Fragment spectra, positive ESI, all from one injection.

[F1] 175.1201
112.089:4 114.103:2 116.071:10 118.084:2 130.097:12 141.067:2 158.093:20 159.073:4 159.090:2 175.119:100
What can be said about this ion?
Likely Arginine, NC(N)=NCCCC(N)C(=O)O (C6H14N4O2, [M+H]+). Class: Carboxylic acids and derivatives. This scan alone may not settle the call. Retention 0.3 min.
Structure candidates for C6H14N4O2 [M+H]+, most likely first: Arginine, NC(N)=NCCCC(N)C(=O)O, p=79% | something else, p=21%

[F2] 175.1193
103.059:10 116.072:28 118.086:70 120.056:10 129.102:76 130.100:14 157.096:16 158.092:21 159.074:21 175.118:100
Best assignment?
Composition C6H15N4O2+; not identified further. This scan alone may not settle the call. Retention 0.4 min.

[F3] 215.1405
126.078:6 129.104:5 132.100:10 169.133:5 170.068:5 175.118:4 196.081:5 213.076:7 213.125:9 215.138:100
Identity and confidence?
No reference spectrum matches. No confident formula. Mass differences fit CH2O2 to 169.133. Retention 0.4 min.

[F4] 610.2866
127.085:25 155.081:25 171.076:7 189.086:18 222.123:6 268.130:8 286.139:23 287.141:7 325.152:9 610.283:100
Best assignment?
Tentative composition C26H40N7O10+. Retention 0.6 min.
Structure candidates for C26H39N7O10 [M+H]+, most likely first: NCC(=O)N1CCCC1C(=O)N1CC(O)CC1C(=O)NCC(=O)N1CCCC1C(=O)N1CC(O)CC1C(=O)NCC(=O)O, p=37% | something else, p=63%

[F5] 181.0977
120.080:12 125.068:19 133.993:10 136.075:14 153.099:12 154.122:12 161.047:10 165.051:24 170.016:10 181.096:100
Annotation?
Tentative composition C9H13N2O2+. This scan alone may not settle the call. Retention 0.6 min.

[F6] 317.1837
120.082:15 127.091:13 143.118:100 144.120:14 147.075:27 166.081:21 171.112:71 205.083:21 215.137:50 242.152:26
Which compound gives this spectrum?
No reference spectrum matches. No confident formula. Mass differences fit C2H5NO2 to 242.152. Retention 0.6 min.

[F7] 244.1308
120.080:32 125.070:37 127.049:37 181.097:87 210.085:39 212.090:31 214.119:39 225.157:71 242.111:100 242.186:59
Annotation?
Composition C10H18N3O4+; not identified further. Another ion of the same compound would help confirm this. Retention 0.7 min.

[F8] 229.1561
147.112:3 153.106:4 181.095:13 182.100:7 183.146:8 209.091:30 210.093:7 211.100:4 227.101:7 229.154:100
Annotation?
Tentative composition C11H21N2O3+. The call may need more than this one scan. Retention 0.7 min.

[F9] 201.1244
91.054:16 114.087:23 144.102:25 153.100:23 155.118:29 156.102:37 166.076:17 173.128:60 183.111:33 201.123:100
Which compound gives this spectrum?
Fragments: 183.111 C9H15N2O2+, 173.128 C8H17N2O2+, 156.102 C8H14NO2+. Tentative composition C9H17N2O3+. Retention 0.8 min.
Structure candidates for C9H16N2O3 [M+H]+, most likely first: CC(C)CC1N=C(O)C(CO)N=C1O, p=13% | something else, p=87%

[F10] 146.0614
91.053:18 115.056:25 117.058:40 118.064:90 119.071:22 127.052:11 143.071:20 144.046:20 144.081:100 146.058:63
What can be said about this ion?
Fragments: 118.064 C8H8N+, 91.053 C7H7+. Composition C9H8NO+; not identified further. Retention 1.1 min.

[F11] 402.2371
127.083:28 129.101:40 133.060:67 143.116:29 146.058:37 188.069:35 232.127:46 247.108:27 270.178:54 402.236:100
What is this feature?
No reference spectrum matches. Tentative formulas, best first: C20H33N3NaO4+ (79% of fragment height). Retention 1.1 min.

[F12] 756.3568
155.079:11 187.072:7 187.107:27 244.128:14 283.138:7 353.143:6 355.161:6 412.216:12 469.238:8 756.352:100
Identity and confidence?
Tentative composition C31H50N9O13+. Retention 1.3 min.

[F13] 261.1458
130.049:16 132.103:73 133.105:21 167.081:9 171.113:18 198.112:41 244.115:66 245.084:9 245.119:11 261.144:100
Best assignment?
Tentatively gamma-Glutamylleucine, CC(C)CC(NC(=O)CCC(N)C(=O)O)C(=O)O or a related isomer (C11H20N2O5, [M+H]+). Class: Carboxylic acids and derivatives. Retention 1.3 min.
Structure candidates for C11H20N2O5 [M+H]+, most likely first: 2-[[(4S)-4-amino-4-carboxybutanoyl]amino]hexanoic acid, CCCCC(NC(=O)CCC(N)C(=O)O)C(=O)O, p=20% | gamma-Glutamylleucine, CC(C)CC(NC(=O)CCC(N)C(=O)O)C(=O)O, p=18% | gamma-Glu-Ile, CCC(C)C(NC(=O)CCC(N)C(=O)O)C(=O)O, p=10% | something else, p=52%

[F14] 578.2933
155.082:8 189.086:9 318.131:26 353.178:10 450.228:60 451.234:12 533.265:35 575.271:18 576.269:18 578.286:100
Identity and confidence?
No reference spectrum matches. No confident formula. Mass differences fit CH3NO to 533.265. Retention 1.7 min.

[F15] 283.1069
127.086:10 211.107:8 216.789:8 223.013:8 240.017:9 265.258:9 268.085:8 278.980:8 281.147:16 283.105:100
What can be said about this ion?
Composition C14H16N2NaO3+; not identified further. Another ion of the same compound would help confirm this. Retention 1.8 min.

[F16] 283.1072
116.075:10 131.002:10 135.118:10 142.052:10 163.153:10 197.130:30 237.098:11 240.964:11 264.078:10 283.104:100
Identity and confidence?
Composition C14H16N2NaO3+; not identified further. Another ion of the same compound would help confirm this. Retention 1.9 min.

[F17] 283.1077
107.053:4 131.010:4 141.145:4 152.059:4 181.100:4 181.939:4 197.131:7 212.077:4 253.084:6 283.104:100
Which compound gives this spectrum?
Composition C14H16N2NaO3+; not identified further. Another ion of the same compound would help confirm this. Retention 1.9 min.

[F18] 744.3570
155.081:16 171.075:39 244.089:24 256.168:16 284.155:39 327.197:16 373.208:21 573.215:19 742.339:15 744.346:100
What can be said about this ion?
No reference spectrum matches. No confident formula. Retention 2.1 min.

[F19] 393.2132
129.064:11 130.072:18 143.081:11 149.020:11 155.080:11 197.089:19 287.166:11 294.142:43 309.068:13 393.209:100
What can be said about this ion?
C17H30N4NaO5+; most likely C17H30N4O5 as [M+Na]+. No structure assigned. Class: Polypeptides. Another ion of the same compound would help confirm this. Retention 2.2 min.

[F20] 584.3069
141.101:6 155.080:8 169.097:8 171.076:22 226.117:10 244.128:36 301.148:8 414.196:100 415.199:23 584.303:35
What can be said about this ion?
Tentative composition C25H42N7O9+. Retention 2.4 min.

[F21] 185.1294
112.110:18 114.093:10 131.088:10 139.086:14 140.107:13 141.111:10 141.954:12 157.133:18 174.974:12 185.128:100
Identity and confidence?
Main product ions: 157.133 C8H17N2O+, 140.107 C8H14NO+, 139.086 C7H11N2O+, 114.093 C6H12NO+, 112.110 C7H14N+. Tentative composition C9H17N2O2+. Retention 2.4 min.

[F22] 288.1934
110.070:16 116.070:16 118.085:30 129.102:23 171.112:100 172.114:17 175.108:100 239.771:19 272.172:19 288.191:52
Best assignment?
Assigned ions: 175.108 C7H15N2O3+, 171.112 C8H15N2O2+, 118.085 C5H12NO2+. Tentative composition C13H26N3O4+. Retention 2.5 min.
Structure candidates for C13H25N3O4 [M+H]+, most likely first: Ile-Gly-Val, CCC(C)C(N)C(=O)NCC(=O)NC(C(=O)O)C(C)C, p=19% | Gly-Ile-Val, CCC(C)C(NC(=O)CN)C(=O)NC(C(=O)O)C(C)C, p=5% | Leu-Gly-Val, CC(C)CC(N)C(=O)NCC(=O)NC(C(=O)O)C(C)C, p=3% | something else, p=73%

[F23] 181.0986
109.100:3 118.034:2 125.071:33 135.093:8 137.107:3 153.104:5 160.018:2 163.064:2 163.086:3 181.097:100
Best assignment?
Main product ions: 137.107 C8H13N2+, 135.093 C8H11N2+, 125.071 C6H9N2O+, 109.100 C8H13+. Tentative composition C9H13N2O2+. Retention 2.7 min.

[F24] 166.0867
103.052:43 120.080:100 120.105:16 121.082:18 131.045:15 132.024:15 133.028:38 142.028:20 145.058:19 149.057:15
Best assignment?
Peaks explained: 120.080 C8H10N+, 103.052 C8H7+. C9H12NO2+; most likely C9H11NO2 as [M+H]+. No structure assigned. Some main peaks are unassigned, so the spectrum may be mixed. Retention 3.0 min.

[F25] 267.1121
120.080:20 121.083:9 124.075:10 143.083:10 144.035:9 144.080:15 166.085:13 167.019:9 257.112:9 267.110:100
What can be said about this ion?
C14H16N2NaO2+; most likely C14H16N2O2 as [M+Na]+. No structure assigned. Another ion of the same compound would help confirm this. Retention 3.6 min.

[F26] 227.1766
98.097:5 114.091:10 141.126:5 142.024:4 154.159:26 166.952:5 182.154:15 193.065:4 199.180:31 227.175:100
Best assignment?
Fragment formulas: 199.180 C11H23N2O+, 182.154 C11H20NO+, 154.159 C10H20N+, 141.126 C9H17O+, 114.091 C6H12NO+, 98.097 C6H12N+. Tentative composition C12H23N2O2+. Class: Carboxylic acids and derivatives. Retention 4.6 min.
Structure candidates for C12H22N2O2 [M+H]+, most likely first: Cyclo(L-leucyl-leucyl), CC(C)CC1NC(=O)C(CC(C)C)NC1=O, p=29% | Cyclo-(Leu-Ile), CCC(C)C1N=C(O)C(CC(C)C)N=C1O, p=7% | cyclo(L-isoleucyl-isoleucyl), CCC(C)C1NC(=O)C(C(C)CC)NC1=O, p=3% | something else, p=61%

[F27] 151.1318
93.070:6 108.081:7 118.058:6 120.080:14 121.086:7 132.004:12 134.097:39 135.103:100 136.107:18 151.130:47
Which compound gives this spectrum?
Tentative composition C10H16N+. The selected precursor is its M+1 isotope peak. Retention 5.3 min.

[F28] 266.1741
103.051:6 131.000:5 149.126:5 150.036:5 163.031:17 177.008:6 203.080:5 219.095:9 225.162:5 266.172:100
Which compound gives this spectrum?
Composition C13H25NNaO3+; not identified further. Another ion of the same compound would help confirm this. Retention 6.1 min.

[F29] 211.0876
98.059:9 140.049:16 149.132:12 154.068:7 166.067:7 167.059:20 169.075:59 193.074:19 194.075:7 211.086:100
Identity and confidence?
Fragment formulas: 193.074 C13H9N2+, 169.075 C11H9N2+, 167.059 C11H7N2+, 140.049 C10H6N+. Likely 1-acetyl beta carboline, CC(=O)c1nccc2c1[nH]c1ccccc12 or a close isomer (C13H10N2O, [M+H]+). Retention 6.2 min.
Structure candidates for C13H10N2O [M+H]+, most likely first: 1-acetyl beta carboline, CC(=O)c1nccc2c1[nH]c1ccccc12, p=43% | something else, p=57%

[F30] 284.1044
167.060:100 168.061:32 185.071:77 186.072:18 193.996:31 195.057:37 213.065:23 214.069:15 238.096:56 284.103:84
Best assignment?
C15H14N3O3+; most likely C15H13N3O3 as [M+H]+. No structure assigned. Class: Indoles and derivatives. Retention 6.4 min.
Structure candidates for C15H13N3O3 [M+H]+, most likely first: 2-(9H-pyrido[3,4-b]indole-3-carbonylamino)propanoic acid, CC(NC(=O)c1cc2c(cn1)[nH]c1ccccc12)C(=O)O, p=45% | methyl 2-(9H-pyrido[3,4-b]indole-3-carbonylamino)acetate, COC(=O)CNC(=O)c1cc2c(cn1)[nH]c1ccccc12, p=7% | something else, p=48%

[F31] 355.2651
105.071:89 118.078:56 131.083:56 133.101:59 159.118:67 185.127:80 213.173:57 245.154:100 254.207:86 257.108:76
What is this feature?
Fragments: 245.154 C16H21O2+, 105.071 C8H9+. Tentative composition C24H35O2+. Retention 7.1 min.

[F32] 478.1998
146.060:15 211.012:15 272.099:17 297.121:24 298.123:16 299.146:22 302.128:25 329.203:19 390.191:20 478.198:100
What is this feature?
Tentative composition C26H28N3O6+. This scan alone may not settle the call. Retention 7.3 min.

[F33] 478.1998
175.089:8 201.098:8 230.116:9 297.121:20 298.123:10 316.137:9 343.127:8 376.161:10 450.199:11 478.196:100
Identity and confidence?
Tentative composition C26H28N3O6+. This scan alone may not settle the call. Retention 7.5 min.

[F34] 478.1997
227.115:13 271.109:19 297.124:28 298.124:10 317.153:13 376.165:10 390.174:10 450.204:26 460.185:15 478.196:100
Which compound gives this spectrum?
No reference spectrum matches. No confident formula. Mass differences fit H2O to 460.185, CO to 450.204. Retention 7.5 min.

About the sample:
Source: Streptococcus pneumoniae
Instrument: maXis
Sample metadata: material: biofilm extract
Data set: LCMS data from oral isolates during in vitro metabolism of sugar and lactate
